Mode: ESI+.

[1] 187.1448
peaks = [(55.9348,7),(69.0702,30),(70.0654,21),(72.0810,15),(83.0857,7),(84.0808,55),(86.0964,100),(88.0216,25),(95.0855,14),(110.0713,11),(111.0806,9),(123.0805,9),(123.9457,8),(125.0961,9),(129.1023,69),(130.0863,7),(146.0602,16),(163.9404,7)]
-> C9H19N2O2+; most likely C9H18N2O2 as [M+H]+. No structure assigned. A better scan would help confirm this. Retention 2.1 min.
Assigned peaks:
- 69.0702 = C5H9+ loss of C4H10N2O2
- 70.0654 = C4H8N+ loss of C5H11NO2
- 72.0810 = C4H10N+ loss of C5H9NO2
- 83.0857 = C6H11+ loss of C3H8N2O2
- 84.0808 = C5H10N+ loss of C4H9NO2
- 86.0964 = C5H12N+ loss of C4H7NO2
- 95.0855 = C7H11+ loss of C2H8N2O2
- 111.0806 = C7H11O+ loss of C2H8N2O
- 123.0805 = C8H11O+ loss of CH8N2O
- 125.0961 = C8H13O+ loss of CH6N2O
- 129.1023 = C6H13N2O+ loss of C3H6O
- 130.0863 = C6H12NO2+ loss of C3H7N

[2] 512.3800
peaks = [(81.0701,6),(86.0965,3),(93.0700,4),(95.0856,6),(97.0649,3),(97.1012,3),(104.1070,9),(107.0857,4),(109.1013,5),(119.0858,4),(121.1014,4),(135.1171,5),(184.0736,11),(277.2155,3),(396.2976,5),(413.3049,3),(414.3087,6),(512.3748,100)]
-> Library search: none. No formula scored well. By mass alone: 135.1171 C10H15+, 121.1014 C9H13+, 119.0858 C9H11+, 109.1013 C8H13+, 107.0857 C8H11+, 104.1070 C5H14NO+, 97.1012 C7H13+, 95.0856 C7H11+, 93.0700 C7H9+, 86.0965 C5H12N+, 81.0701 C6H9+. Often a marker: 104.1070 (choline); isomers are possible. Retention 4.9 min.

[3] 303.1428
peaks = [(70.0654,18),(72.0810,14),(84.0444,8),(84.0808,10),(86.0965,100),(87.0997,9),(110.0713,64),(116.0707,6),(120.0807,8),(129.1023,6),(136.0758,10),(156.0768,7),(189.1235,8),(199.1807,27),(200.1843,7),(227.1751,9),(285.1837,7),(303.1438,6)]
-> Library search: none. No formula scored well. By mass alone: 120.0807 C8H10N+, 116.0707 C5H10NO2+, 86.0965 C5H12N+, 84.0808 C5H10N+, 84.0444 C4H6NO+, 72.0810 C4H10N+, 70.0654 C4H8N+. Often a marker: 86.0965 (leucine or isoleucine immonium), 70.0654 (proline immonium); isomers are possible. Retention 1.6 min.

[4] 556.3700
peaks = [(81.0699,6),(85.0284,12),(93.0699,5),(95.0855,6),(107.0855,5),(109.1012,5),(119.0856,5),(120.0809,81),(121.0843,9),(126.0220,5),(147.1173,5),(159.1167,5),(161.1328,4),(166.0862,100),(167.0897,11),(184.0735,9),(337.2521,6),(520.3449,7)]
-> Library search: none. No formula scored well. By mass alone: 159.1167 C12H15+, 147.1173 C11H15+, 120.0809 C8H10N+, 107.0855 C8H11+, 95.0855 C7H11+, 93.0699 C7H9+, 85.0284 C4H5O2+, 81.0699 C6H9+. Often a marker: 120.0809 (phenylalanine immonium); isomers are possible. Retention 4.4 min.

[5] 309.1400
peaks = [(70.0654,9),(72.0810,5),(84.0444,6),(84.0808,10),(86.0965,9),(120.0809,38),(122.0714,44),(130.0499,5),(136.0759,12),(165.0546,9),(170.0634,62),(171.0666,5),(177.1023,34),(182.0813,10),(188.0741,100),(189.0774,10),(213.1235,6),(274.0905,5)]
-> [M]+ of C14H21N4O2S; best candidate, uncertain: Cc1ncc(C[n+]2c(CCO)sc(CCO)c2C)c(N)n1. Likely class: Diazines. Retention 0.7 min.
Structure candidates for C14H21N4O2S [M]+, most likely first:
- Cc1ncc(C[n+]2c(CCO)sc(CCO)c2C)c(N)n1 54%
- Cc1ncc(C[n+]2c(C(C)O)sc(CCO)c2C)c(N)n1 3%
- other 43%
Assigned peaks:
- 70.0654 = C4H8N+
- 72.0810 = C4H10N+
- 84.0444 = C4H6NO+
- 84.0808 = C5H10N+
- 86.0965 = C5H12N+
- 120.0809 = C8H10N+ loss of C6H11N3O2S
- 122.0714 = C6H8N3+ loss of C8H13NO2S
- 136.0759 = C8H10NO+ loss of C6H11N3OS
- 170.0634 = C8H12NOS+ loss of C6H9N3O
- 177.1023 = C10H13N2O+ loss of C4H8N2OS
- 188.0741 = C8H14NO2S+ loss of C6H7N3

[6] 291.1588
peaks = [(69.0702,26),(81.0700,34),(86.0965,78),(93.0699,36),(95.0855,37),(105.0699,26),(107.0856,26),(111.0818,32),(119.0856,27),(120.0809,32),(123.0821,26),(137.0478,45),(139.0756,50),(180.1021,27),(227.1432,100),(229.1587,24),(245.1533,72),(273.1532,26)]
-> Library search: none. No formula scored well. Mass differences fit CH2O2 to 245.1533, CH2O2 + H2O to 227.1432. By mass alone: 120.0809 C8H10N+, 119.0856 C9H11+, 107.0856 C8H11+, 105.0699 C8H9+, 95.0855 C7H11+, 93.0699 C7H9+, 86.0965 C5H12N+, 81.0700 C6H9+, 69.0702 C5H9+. Often a marker: 120.0809 (phenylalanine immonium), 86.0965 (leucine or isoleucine immonium); isomers are possible. Retention 2.9 min.

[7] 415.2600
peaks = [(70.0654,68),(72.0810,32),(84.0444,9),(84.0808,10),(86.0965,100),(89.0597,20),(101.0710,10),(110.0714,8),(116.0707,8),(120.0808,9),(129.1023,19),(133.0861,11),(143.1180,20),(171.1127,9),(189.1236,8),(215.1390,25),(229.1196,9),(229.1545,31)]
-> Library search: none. No formula scored well. By mass alone: 120.0808 C8H10N+, 116.0707 C5H10NO2+, 101.0710 C4H9N2O+, 89.0597 C4H9O2+, 86.0965 C5H12N+, 84.0808 C5H10N+, 84.0444 C4H6NO+, 72.0810 C4H10N+, 70.0654 C4H8N+. Often a marker: 89.0597 (polyethylene glycol unit), 70.0654 (proline immonium); isomers are possible. Retention 2.2 min.

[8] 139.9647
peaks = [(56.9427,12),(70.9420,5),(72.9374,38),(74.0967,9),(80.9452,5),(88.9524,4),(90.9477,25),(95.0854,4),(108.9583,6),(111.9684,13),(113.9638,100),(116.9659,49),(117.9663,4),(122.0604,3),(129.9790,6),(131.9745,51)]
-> Likely inorganic or metal-containing ion. Retention 0.2 min.

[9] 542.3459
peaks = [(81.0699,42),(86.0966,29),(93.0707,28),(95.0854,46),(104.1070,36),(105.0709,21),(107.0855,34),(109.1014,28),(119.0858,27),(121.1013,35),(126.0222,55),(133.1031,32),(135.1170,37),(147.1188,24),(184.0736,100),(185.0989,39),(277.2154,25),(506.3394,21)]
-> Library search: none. No formula scored well. By mass alone: 135.1170 C10H15+, 121.1013 C9H13+, 119.0858 C9H11+, 109.1014 C8H13+, 107.0855 C8H11+, 105.0709 C8H9+, 104.1070 C5H14NO+, 95.0854 C7H11+, 93.0707 C7H9+, 86.0966 C5H12N+, 81.0699 C6H9+. Often a marker: 104.1070 (choline); isomers are possible. Retention 4.5 min.

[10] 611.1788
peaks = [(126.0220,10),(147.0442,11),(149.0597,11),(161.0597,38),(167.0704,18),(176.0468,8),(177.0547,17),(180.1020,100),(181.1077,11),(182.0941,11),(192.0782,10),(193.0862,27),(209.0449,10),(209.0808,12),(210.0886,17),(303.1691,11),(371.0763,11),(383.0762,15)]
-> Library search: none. No formula scored well. Retention 3.8 min.

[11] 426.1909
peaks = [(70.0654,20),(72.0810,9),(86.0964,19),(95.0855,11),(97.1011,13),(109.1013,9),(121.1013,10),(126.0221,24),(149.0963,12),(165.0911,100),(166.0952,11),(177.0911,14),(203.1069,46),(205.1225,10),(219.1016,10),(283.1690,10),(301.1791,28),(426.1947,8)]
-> Ion formula probably C21H32NO6S+. Retention 3.0 min.
Assigned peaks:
- 70.0654 = C4H8N+
- 72.0810 = C4H10N+
- 86.0964 = C5H12N+
- 95.0855 = C7H11+
- 97.1011 = C7H13+
- 109.1013 = C8H13+
- 121.1013 = C9H13+
- 126.0221 = C2H8NO3S+
- 149.0963 = C10H13O+
- 165.0911 = C10H13O2+
- 177.0911 = C11H13O2+
- 203.1069 = C13H15O2+
- 205.1225 = C13H17O2+
- 219.1016 = C13H15O3+
- 283.1690 = C19H23O2+ loss of C2H9NO4S
- 301.1791 = C19H25O3+ loss of C2H7NO3S
- 426.1947 = C21H32NO6S+ (precursor)

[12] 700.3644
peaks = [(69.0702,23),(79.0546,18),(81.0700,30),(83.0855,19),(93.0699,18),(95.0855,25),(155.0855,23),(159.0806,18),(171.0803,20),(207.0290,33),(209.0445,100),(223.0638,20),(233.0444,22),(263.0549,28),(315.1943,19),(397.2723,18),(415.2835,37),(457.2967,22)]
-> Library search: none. No formula scored well. By mass alone: 155.0855 C12H11+, 95.0855 C7H11+, 93.0699 C7H9+, 83.0855 C6H11+, 81.0700 C6H9+, 79.0546 C6H7+, 69.0702 C5H9+. Retention 5.1 min.

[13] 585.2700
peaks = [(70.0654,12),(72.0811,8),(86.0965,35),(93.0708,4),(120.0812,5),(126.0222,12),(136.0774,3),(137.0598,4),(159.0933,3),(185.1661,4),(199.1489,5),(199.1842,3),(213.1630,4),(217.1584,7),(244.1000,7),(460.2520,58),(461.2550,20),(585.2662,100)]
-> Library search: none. No formula scored well. By mass alone: 120.0812 C8H10N+, 93.0708 C7H9+, 86.0965 C5H12N+, 72.0811 C4H10N+, 70.0654 C4H8N+. Often a marker: 86.0965 (leucine or isoleucine immonium), 70.0654 (proline immonium); isomers are possible. Retention 3.0 min.

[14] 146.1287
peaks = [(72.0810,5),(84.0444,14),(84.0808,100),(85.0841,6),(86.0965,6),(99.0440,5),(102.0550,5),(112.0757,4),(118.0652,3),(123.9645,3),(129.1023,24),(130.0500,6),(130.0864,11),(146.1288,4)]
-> Ion formula probably C6H16N3O+. The call may need more than this one scan. Retention 1.4 min.
Structure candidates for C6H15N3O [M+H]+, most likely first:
- Lysinamide, NCCCCC(N)C(N)=O 46%
- other 54%
Assigned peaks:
- 72.0810 = C4H10N+ loss of C2H6N2O
- 84.0808 = C5H10N+ loss of CH6N2O
- 86.0965 = C5H12N+ loss of CH4N2O
- 129.1023 = C6H13N2O+ loss of NH3
- 146.1288 = C6H16N3O+ (precursor)

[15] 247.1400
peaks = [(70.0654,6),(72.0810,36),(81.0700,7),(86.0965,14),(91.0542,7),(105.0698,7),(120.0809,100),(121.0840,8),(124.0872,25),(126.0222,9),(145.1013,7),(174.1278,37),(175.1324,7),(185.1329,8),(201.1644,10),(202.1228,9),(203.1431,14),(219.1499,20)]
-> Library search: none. No formula scored well. By mass alone: 174.1278 C12H16N+, 120.0809 C8H10N+, 105.0698 C8H9+, 91.0542 C7H7+, 86.0965 C5H12N+, 81.0700 C6H9+, 72.0810 C4H10N+, 70.0654 C4H8N+. Often a marker: 120.0809 (phenylalanine immonium); isomers are possible. Retention 2.8 min.

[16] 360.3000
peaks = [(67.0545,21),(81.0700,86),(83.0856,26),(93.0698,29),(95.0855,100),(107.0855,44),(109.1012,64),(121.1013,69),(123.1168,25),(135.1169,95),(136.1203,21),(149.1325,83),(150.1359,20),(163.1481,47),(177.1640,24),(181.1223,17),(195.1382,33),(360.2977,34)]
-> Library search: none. Ranked ion formulas (unconfirmed): C22H38N3O+ 0.14. By mass alone: 163.1481 C12H19+, 149.1325 C11H17+, 135.1169 C10H15+, 123.1168 C9H15+, 121.1013 C9H13+, 109.1012 C8H13+, 107.0855 C8H11+, 95.0855 C7H11+, 93.0698 C7H9+, 83.0856 C6H11+, 81.0700 C6H9+, 67.0545 C5H7+. Retention 5.4 min.

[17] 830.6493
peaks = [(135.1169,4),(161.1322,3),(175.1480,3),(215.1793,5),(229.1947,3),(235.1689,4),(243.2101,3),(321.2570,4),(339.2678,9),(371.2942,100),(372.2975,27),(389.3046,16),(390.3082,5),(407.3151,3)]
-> Ion formula probably C50H88NO8+. Retention 5.4 min.
Assigned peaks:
- 135.1169 = C10H15+
- 215.1793 = C16H23+
- 235.1689 = C15H23O2+
- 321.2570 = C24H33+
- 339.2678 = C24H35O+
- 371.2942 = C25H39O2+
- 389.3046 = C25H41O3+

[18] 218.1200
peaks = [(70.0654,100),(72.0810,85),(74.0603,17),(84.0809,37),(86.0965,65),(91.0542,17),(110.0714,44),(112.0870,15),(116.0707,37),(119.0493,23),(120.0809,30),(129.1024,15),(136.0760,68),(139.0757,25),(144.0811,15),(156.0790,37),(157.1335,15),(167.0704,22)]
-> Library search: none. Ranked ion formulas (unconfirmed): C10H20NO2S+ 0.40. By mass alone: 116.0707 C5H10NO2+, 86.0965 C5H12N+, 84.0809 C5H10N+, 74.0603 C3H8NO+, 72.0810 C4H10N+, 70.0654 C4H8N+. Often a marker: 86.0965 (leucine or isoleucine immonium), 84.0809 (lysine or pipecolate immonium), 70.0654 (proline immonium); isomers are possible. Retention 1.7 min.

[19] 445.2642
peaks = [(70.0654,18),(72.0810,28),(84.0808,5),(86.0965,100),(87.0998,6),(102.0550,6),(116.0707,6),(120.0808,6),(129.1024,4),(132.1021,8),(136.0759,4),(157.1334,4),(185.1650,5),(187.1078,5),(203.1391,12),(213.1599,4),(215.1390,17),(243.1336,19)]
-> C20H37N4O7+; most likely C20H36N4O7 as [M+H]+. No structure assigned. A better scan would help confirm this. Retention 2.3 min.
Assigned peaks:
- 70.0654 = C4H8N+
- 72.0810 = C4H10N+
- 84.0808 = C5H10N+
- 86.0965 = C5H12N+
- 102.0550 = C4H8NO2+
- 116.0707 = C5H10NO2+
- 120.0808 = C8H10N+
- 129.1024 = C6H13N2O+
- 132.1021 = C6H14NO2+
- 136.0759 = C8H10NO+
- 157.1334 = C8H17N2O+
- 185.1650 = C10H21N2O+
- 187.1078 = C8H15N2O3+
- 203.1391 = C9H19N2O3+
- 213.1599 = C11H21N2O2+
- 215.1390 = C10H19N2O3+
- 243.1336 = C11H19N2O4+

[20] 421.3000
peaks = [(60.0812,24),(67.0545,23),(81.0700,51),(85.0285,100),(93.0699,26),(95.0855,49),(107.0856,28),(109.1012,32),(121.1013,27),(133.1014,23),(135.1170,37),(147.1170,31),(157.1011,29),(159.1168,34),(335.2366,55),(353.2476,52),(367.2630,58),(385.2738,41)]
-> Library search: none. No formula scored well. By mass alone: 159.1168 C12H15+, 157.1011 C12H13+, 147.1170 C11H15+, 135.1170 C10H15+, 133.1014 C10H13+, 121.1013 C9H13+, 109.1012 C8H13+, 107.0856 C8H11+, 95.0855 C7H11+, 93.0699 C7H9+, 85.0285 C4H5O2+, 81.0700 C6H9+, 67.0545 C5H7+, 60.0812 C3H10N+. Often a marker: 85.0285 (the acylcarnitine marker); isomers are possible. Retention 5.1 min.

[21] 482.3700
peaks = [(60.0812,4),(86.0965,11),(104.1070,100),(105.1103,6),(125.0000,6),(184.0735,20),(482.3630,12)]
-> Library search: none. Ranked ion formulas (unconfirmed): C24H52NO8+ 0.16. By mass alone: 104.1070 C5H14NO+, 86.0965 C5H12N+. Often a marker: 104.1070 (choline); isomers are possible. Retention 5.3 min.

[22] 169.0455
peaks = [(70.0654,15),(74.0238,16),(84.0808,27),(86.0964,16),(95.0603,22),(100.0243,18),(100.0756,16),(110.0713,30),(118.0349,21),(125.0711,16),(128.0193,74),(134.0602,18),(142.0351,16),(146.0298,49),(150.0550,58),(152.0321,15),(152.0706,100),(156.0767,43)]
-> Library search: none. No formula scored well. Mass differences fit HCN to 142.0351. Retention 0.4 min.

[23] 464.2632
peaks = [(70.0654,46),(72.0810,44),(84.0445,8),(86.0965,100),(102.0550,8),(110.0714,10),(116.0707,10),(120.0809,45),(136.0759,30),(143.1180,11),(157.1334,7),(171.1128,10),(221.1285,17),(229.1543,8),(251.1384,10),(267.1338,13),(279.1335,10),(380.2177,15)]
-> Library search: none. No formula scored well. By mass alone: 120.0809 C8H10N+, 116.0707 C5H10NO2+, 102.0550 C4H8NO2+, 86.0965 C5H12N+, 84.0445 C4H6NO+, 72.0810 C4H10N+, 70.0654 C4H8N+. Often a marker: 120.0809 (phenylalanine immonium), 86.0965 (leucine or isoleucine immonium), 70.0654 (proline immonium); isomers are possible. Retention 2.4 min.

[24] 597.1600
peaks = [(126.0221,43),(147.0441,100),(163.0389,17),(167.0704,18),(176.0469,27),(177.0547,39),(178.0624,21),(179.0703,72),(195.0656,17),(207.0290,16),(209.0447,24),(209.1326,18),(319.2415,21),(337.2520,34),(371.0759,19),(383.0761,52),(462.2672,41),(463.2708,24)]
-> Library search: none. No formula scored well. Retention 3.6 min.

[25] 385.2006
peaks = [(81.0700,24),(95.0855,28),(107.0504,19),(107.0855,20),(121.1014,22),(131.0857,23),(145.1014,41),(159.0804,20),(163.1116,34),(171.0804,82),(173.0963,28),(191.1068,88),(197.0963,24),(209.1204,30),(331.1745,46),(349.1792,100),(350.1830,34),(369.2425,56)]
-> Ion formula probably C23H29O5+. Retention 4.3 min.
Assigned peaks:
- 81.0700 = C6H9+
- 95.0855 = C7H11+
- 107.0855 = C8H11+
- 121.1014 = C9H13+
- 131.0857 = C10H11+
- 145.1014 = C11H13+
- 159.0804 = C11H11O+
- 163.1116 = C11H15O+
- 171.0804 = C12H11O+
- 173.0963 = C12H13O+
- 191.1068 = C12H15O2+ loss of C11H14O3
- 197.0963 = C14H13O+ loss of C9H16O4
- 349.1792 = C23H25O3+ loss of 2 H2O

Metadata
Source: Mus musculus
Instrument: Q Exactive
Treatment: intermittent hypoxia and hypercapnia
Health: obstructive sleep apnea model
Time: age 15 weeks
Genotype: Ldlr knockout
Medium: high-fat diet
Material: feces
Method: RPLC positive mode Q Exactive
Data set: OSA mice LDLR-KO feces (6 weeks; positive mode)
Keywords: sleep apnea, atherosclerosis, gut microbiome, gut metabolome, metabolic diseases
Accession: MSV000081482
